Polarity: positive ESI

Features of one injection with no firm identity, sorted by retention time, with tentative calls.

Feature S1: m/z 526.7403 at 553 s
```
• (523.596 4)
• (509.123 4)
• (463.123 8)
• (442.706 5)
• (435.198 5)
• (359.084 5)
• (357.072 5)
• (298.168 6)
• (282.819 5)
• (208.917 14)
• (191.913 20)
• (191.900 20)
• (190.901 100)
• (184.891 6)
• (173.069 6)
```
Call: Reads as inorganic or metal-containing ion. (p = 0.65)

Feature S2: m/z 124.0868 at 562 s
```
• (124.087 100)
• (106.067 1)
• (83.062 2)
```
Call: Ion formula C6H10N3+; adduct and structure open. This scan alone may not settle the call.

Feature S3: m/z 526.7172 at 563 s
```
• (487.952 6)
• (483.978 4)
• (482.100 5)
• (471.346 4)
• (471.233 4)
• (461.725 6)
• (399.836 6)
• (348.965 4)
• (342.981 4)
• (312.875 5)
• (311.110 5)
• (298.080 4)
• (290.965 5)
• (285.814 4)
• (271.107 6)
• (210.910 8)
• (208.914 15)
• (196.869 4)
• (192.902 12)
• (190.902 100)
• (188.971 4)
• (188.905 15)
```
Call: Reads as inorganic or metal-containing ion. (p = 0.65)

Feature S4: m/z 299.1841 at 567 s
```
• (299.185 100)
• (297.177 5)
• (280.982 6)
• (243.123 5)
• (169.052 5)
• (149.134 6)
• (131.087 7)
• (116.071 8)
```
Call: Ion formula probably C16H27O5+. This scan alone may not settle the call.

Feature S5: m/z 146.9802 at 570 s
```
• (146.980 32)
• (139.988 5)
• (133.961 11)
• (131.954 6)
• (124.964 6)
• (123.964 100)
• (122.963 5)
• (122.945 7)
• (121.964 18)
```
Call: Reads as inorganic or metal-containing ion. (p = 0.80)

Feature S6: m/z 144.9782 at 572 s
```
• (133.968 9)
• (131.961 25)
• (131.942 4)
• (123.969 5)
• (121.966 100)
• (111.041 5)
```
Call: Reads as inorganic or metal-containing ion. This scan alone may not settle the call. (p = 0.58)

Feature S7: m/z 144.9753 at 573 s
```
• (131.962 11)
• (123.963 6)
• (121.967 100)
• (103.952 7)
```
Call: Reads as inorganic or metal-containing ion. This scan alone may not settle the call. (p = 0.56)

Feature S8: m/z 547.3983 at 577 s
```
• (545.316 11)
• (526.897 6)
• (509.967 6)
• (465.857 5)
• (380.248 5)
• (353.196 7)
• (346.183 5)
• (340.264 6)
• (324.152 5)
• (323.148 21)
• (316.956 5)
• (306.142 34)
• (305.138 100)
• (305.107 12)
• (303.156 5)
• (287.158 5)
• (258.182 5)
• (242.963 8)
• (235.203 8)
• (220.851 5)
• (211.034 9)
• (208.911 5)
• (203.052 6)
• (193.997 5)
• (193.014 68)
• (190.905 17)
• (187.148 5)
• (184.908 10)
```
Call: Likely formula C33H54O6 ([M+H]+, ion C33H55O6+).

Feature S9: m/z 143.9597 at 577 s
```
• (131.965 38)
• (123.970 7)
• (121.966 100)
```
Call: Reads as inorganic or metal-containing ion. This scan alone may not settle the call. (p = 0.78)

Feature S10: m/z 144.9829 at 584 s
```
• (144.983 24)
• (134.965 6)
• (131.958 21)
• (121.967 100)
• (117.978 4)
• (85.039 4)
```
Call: Reads as inorganic or metal-containing ion. (p = 0.80)

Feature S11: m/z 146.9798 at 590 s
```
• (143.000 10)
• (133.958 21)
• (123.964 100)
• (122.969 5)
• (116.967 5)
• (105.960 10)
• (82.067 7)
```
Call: Reads as inorganic or metal-containing ion. (p = 0.80)

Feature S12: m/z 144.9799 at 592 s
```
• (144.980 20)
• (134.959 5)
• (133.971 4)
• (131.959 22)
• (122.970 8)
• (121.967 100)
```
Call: Reads as inorganic or metal-containing ion. (p = 0.80)

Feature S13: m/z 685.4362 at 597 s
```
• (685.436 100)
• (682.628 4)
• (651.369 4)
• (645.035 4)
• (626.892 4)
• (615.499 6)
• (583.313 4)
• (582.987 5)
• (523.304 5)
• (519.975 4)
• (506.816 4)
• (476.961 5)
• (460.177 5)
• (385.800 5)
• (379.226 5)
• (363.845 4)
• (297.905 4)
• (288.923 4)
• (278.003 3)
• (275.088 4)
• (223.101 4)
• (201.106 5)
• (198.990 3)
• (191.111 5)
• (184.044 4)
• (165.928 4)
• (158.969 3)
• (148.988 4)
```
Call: Ion formula C42H63NaO4P+; adduct and structure open. This ion alone may not settle the call.

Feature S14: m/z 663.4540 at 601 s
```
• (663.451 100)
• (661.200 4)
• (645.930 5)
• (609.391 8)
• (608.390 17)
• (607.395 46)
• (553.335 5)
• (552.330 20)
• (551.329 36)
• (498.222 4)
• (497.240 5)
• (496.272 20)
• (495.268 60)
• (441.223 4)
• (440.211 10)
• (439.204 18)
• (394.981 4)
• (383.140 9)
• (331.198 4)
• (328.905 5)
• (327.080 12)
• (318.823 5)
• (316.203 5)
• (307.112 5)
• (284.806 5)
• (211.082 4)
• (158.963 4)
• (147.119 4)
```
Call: [M+H]+ of C42H63O4P, probably Tris(2,4-di-tert-butylphenyl)phosphate, CC(C)(C)c1ccc(OP(=O)(Oc2ccc(C(C)(C)C)cc2C(C)(C)C)Oc2ccc(C(C)(C)C)cc2C(C)(C)C)c(C(C)(C)C)c1.

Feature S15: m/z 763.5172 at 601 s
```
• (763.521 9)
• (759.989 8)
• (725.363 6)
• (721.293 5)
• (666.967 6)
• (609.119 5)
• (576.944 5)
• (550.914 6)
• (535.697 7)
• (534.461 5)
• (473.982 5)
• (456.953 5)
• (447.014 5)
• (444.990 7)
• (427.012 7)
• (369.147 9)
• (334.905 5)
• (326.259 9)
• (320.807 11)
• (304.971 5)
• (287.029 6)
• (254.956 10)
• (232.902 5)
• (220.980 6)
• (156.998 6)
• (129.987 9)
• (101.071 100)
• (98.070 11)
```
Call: Low-mass fragments fit 101.071 C4H9N2O+, 98.070 C4H8N3+.

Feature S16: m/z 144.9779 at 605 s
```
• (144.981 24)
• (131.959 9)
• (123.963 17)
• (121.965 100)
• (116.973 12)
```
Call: Reads as inorganic or metal-containing ion. This scan alone may not settle the call. (p = 0.76)

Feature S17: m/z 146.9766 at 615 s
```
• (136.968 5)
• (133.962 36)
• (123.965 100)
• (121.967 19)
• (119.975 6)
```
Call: Reads as inorganic or metal-containing ion. (p = 0.80)

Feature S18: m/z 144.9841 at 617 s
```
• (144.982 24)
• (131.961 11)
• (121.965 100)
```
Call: Reads as inorganic or metal-containing ion. This scan alone may not settle the call. (p = 0.58)

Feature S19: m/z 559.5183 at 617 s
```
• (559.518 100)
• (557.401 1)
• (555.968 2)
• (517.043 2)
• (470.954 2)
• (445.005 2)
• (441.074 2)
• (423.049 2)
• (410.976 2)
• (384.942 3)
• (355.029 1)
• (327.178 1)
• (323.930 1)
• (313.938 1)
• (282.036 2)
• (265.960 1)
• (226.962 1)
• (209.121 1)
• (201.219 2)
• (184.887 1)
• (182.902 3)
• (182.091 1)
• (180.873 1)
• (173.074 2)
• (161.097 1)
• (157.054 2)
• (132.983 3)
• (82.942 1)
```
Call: Ion formula probably C34H68N2NaO2+. This ion alone may not settle the call.
